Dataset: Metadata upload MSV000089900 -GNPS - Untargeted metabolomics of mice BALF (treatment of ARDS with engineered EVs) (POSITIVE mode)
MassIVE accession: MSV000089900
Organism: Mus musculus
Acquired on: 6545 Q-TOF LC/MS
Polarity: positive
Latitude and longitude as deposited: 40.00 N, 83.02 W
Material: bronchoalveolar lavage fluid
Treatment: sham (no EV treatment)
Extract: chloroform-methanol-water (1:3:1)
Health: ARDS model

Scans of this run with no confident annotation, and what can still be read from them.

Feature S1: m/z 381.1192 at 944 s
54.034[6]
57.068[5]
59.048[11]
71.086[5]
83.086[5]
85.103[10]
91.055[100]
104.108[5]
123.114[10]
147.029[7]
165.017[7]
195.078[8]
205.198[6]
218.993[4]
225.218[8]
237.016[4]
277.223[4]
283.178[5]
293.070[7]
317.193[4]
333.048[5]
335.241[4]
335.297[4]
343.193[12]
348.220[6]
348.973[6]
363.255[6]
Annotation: Unassigned.

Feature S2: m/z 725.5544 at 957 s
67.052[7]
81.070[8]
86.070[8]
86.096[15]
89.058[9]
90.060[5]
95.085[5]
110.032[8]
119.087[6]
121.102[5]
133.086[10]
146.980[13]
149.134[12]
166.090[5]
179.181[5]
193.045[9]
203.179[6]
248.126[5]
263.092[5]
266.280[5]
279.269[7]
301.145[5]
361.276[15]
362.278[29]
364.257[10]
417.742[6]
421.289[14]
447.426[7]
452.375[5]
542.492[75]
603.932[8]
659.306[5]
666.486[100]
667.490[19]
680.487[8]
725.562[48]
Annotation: No confident match or formula.

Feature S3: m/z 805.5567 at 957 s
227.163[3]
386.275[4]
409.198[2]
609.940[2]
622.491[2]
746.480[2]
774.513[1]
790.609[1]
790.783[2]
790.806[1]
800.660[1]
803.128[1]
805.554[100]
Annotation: Ion formula C44H80NNaO8P+; adduct and structure open. What was isolated is the M+1 isotope of that ion.
